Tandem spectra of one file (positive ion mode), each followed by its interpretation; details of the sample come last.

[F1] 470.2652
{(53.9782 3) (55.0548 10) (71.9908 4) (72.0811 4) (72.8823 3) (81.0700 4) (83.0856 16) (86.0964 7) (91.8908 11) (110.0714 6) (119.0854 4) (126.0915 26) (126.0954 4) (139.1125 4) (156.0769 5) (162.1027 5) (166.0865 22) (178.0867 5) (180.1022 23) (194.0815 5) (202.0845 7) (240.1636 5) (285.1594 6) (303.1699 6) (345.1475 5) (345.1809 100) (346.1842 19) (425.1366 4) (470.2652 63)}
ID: Ion formula probably C26H36N3O5+. May be an in-source fragment. RT 196 s.
Peak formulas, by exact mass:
55.0548 C4H7+
72.0811 C4H10N+
83.0856 C6H11+
86.0964 C5H12N+
110.0714 C5H8N3+
126.0915 C7H12NO+
139.1125 C9H15O+
156.0769 C6H10N3O2+
162.1027 C9H12N3+
166.0865 C9H12NO2+
178.0867 C10H12NO2+
180.1022 C10H14NO2+
194.0815 C10H12NO3+
285.1594 C17H21N2O2+
303.1699 C17H23N2O3+
345.1475 C23H21O3+
345.1809 C19H25N2O4+
470.2652 precursor

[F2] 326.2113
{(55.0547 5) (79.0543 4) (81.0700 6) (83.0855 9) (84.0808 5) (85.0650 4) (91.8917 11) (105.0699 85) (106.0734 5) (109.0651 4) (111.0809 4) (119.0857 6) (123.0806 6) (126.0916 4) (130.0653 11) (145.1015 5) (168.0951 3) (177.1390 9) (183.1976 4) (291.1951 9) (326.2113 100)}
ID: C21H28NO2+; most likely C21H27NO2 as [M+H]+. No structure assigned. RT 204 s.
Peak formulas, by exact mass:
55.0547 C4H7+
79.0543 C6H7+
81.0700 C6H9+
83.0855 C6H11+
84.0808 C5H10N+
85.0650 C5H9O+
105.0699 C8H9+
109.0651 C7H9O+
111.0809 C7H11O+
119.0857 C9H11+
123.0806 C8H11O+
126.0916 C7H12NO+
130.0653 C9H8N+
145.1015 C11H13+
326.2113 precursor

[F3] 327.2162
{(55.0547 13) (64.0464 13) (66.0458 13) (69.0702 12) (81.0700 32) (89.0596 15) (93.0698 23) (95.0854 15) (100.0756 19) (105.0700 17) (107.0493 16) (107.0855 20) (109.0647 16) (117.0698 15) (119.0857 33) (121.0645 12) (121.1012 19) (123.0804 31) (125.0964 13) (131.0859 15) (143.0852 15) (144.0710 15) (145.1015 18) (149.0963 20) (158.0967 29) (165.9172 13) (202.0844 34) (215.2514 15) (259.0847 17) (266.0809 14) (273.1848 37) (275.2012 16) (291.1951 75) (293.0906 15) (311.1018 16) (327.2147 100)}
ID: Precursor loses 2 H2O to 291.1951, 3 H2O to 273.1848. Fragments with one fitting formula: 158.0967 C11H12N+, 149.0963 C10H13O+, 145.1015 C11H13+, 131.0859 C10H11+, 125.0964 C8H13O+, 123.0804 C8H11O+, 121.1012 C9H13+, 121.0645 C8H9O+, 119.0857 C9H11+, 117.0698 C9H9+, 109.0647 C7H9O+, 107.0855 C8H11+, 107.0493 C7H7O+, 105.0700 C8H9+, 100.0756 C5H10NO+, 95.0854 C7H11+, 93.0698 C7H9+, 89.0596 C4H9O2+, 81.0700 C6H9+, 69.0702 C5H9+, 55.0547 C4H7+. Commonly read as 89.0596 (polyethylene glycol unit), though other structures fit. RT 201 s.

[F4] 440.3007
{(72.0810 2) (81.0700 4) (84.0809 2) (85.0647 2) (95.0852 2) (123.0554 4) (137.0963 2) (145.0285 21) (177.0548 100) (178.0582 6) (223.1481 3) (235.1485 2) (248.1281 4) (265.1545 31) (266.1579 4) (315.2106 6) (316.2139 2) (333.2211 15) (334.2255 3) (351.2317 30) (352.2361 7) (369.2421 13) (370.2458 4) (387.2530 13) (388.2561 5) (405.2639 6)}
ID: C24H42NO6+; most likely C24H38O6 as [M+NH4]+. No structure assigned. Class: Steroids and steroid derivatives. A better scan would help confirm this. RT 204 s.
Candidates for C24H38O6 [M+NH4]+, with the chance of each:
7% CC(CCC(=O)O)C1CCC2C3C(=O)C(O)C4CC(O)CCC4(C)C3CC(O)C12C
4% CC(CCC(=O)O)C1CCC2C3C(O)CC4CC(O)CCC4(C)C3C(O)C(=O)C12C
89% other
Peak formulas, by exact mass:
145.0285 C9H5O2+
177.0548 C10H9O3+
351.2317 C24H31O2+ (H11NO4 lost)
369.2421 C24H33O3+ (H9NO3 lost)
387.2530 C24H35O4+ (2 H2O + NH3 lost)
405.2639 C24H37O5+ (H2O + NH3 lost)

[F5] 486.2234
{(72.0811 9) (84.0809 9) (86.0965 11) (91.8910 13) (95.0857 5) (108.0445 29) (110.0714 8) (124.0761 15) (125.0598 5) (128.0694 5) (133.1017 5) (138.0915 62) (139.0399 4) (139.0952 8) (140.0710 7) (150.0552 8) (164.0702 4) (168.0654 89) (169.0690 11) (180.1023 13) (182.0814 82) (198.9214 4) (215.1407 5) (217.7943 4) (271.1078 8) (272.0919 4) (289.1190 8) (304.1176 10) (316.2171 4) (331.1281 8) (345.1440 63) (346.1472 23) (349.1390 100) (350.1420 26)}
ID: Fragments with one fitting formula: 168.0654 C8H10NO3+, 140.0710 C7H10NO2+, 138.0915 C8H12NO+, 124.0761 C7H10NO+, 110.0714 C5H8N3+, 108.0445 C6H6NO+, 86.0965 C5H12N+, 84.0809 C5H10N+, 72.0811 C4H10N+. Formula candidates: C25H32N3O7+ (score 0.45, explains 88%). RT 194 s.

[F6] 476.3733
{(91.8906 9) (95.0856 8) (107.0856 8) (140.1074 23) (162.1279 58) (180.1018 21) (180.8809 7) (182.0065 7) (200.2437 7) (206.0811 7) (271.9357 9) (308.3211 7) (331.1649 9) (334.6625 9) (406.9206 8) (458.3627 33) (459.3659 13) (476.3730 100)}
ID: Ion formula probably C29H50NO4+. RT 214 s.
Peak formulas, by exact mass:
95.0856 C7H11+
107.0856 C8H11+
140.1074 C8H14NO+
162.1279 C11H16N+
180.1018 C10H14NO2+
206.0811 C11H12NO3+
458.3627 C29H48NO3+ (H2O lost)
476.3730 precursor

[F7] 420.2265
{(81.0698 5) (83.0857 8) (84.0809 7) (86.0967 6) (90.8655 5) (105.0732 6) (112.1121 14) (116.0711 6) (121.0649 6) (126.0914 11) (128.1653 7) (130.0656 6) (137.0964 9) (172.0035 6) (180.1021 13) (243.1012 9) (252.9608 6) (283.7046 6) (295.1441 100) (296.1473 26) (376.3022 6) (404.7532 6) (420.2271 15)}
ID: Ion formula probably C25H30N3O3+. RT 203 s.
Peak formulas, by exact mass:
81.0698 C6H9+
83.0857 C6H11+
84.0809 C5H10N+
86.0967 C5H12N+
112.1121 C7H14N+
116.0711 C5H10NO2+
121.0649 C8H9O+
126.0914 C7H12NO+
130.0656 C9H8N+
137.0964 C9H13O+
180.1021 C10H14NO2+
243.1012 C15H15O3+
295.1441 C18H19N2O2+
420.2271 precursor

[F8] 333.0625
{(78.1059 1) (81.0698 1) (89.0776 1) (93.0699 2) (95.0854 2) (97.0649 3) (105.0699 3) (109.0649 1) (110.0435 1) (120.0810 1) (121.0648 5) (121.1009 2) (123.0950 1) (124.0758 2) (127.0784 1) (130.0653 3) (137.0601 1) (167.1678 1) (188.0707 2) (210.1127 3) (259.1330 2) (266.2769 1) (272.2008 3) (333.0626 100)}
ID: Likely Sulfadimethoxine, COc1cc(NS(=O)(=O)c2ccc(N)cc2)nc(OC)n1 (C12H14N4O4S, [M+Na]+). Class: Benzene and substituted derivatives. Another ion of the same compound would help confirm this. RT 205 s.
Peak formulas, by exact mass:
81.0698 C6H9+
93.0699 C7H9+
95.0854 C7H11+
97.0649 C6H9O+
105.0699 C8H9+
109.0649 C7H9O+
120.0810 C8H10N+
121.0648 C8H9O+
121.1009 C9H13+
124.0758 C7H10NO+
130.0653 C9H8N+
137.0601 C8H9O2+
188.0707 C11H10NO2+
333.0626 precursor

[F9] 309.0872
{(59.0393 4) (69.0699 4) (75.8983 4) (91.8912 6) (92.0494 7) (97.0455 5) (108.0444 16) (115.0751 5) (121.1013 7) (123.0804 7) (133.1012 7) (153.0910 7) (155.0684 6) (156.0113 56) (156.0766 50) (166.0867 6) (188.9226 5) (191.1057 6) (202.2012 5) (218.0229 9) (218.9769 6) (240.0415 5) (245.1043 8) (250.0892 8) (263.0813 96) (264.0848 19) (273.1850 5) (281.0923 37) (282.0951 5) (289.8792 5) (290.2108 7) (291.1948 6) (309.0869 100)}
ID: Likely Flazin, O=C(O)c1cc2c([nH]c3ccccc32)c(-c2ccc(CO)o2)n1 (C17H12N2O4, [M+H]+). A better scan would help confirm this. RT 210 s.
Candidates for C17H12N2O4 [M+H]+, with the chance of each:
75% Flazin, O=C(O)c1cc2c([nH]c3ccccc32)c(-c2ccc(CO)o2)n1
25% other
Peak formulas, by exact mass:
92.0494 C6H6N+
108.0444 C6H6NO+
263.0813 C16H11N2O2+ (CH2O2 lost)
281.0923 C16H13N2O3+ (CO lost)
309.0869 precursor

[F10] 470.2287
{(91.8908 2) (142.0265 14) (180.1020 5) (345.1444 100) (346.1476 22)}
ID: Ion formula probably C25H32N3O6+. Another ion of the same compound would help confirm this. RT 213 s.
Peak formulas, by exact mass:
142.0265 C6H6O4+•
180.1020 C10H14NO2+
345.1444 C18H21N2O5+

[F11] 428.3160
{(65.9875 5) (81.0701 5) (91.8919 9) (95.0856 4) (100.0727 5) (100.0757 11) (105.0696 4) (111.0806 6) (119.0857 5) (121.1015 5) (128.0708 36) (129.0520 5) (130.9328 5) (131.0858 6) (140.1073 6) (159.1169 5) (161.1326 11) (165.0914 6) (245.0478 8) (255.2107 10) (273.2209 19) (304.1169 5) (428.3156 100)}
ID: Ion formula probably C27H42NO3+. RT 215 s.
Peak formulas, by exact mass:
81.0701 C6H9+
95.0856 C7H11+
100.0757 C5H10NO+
105.0696 C8H9+
111.0806 C7H11O+
119.0857 C9H11+
121.1015 C9H13+
128.0708 C6H10NO2+
131.0858 C10H11+
140.1073 C8H14NO+
159.1169 C12H15+
161.1326 C12H17+
165.0914 C10H13O2+
255.2107 C19H27+
273.2209 C19H29O+
428.3156 precursor

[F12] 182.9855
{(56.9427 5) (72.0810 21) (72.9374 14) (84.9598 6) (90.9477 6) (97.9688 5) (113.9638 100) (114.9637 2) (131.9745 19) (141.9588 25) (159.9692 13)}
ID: Reads as inorganic or metal-containing ion. RT 208 s.

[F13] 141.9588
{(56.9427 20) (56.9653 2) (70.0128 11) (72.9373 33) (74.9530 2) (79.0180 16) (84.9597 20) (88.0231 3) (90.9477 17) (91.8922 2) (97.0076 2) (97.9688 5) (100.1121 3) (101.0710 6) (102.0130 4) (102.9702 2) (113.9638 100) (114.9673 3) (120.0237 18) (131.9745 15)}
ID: Reads as inorganic or metal-containing ion. RT 198 s.

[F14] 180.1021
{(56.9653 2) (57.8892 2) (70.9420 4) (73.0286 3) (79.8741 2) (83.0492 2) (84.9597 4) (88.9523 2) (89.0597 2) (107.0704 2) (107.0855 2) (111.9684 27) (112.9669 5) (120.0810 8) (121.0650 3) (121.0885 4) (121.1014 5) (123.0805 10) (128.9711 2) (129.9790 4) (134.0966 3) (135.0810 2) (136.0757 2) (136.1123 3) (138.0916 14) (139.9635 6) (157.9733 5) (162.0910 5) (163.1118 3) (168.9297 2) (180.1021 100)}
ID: Ion formula C10H14NO2+; adduct and structure open. RT 199 s.

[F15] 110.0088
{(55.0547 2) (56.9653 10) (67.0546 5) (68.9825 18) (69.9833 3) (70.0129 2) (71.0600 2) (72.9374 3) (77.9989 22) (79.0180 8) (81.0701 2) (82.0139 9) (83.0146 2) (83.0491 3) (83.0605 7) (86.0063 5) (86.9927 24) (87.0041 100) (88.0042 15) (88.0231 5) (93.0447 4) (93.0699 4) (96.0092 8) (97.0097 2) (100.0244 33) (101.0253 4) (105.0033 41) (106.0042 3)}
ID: Reads as magnesium adduct ion (MgC3H4NO2+). RT 196 s.

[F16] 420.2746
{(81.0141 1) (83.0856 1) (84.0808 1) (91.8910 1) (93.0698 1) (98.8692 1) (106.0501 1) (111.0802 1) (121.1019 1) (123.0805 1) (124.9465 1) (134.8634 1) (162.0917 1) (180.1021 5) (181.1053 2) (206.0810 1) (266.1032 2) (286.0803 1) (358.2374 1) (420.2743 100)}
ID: Ion formula probably C24H38NO5+. RT 210 s.
Candidates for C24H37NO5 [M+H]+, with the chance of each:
10% CCC(=O)NC(Cc1ccc(OC)c(OC)c1)C(=O)OC1(C)CCC(C(C)C)CC1
5% CCC(=O)NC(Cc1ccc(OC)c(OC)c1)C(=O)OC1CC(C)CCC1C(C)C
85% other
Peak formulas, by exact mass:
83.0856 C6H11+
84.0808 C5H10N+
93.0698 C7H9+
106.0501 C3H8NO3+
111.0802 C7H11O+
121.1019 C9H13+
123.0805 C8H11O+
162.0917 C10H12NO+
180.1021 C10H14NO2+
206.0810 C11H12NO3+
266.1032 C13H16NO5+
358.2374 C22H32NO3+ (C2H6O2 lost)
420.2743 precursor

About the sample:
Organism: Homo sapiens
Acquired on: Q Exactive
Study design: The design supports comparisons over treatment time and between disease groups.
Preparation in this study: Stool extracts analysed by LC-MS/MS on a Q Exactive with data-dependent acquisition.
Material: feces
Clinical group: Crohn's disease
Time: week 4
Title: Untargeted Metabolomics Samples UCSD
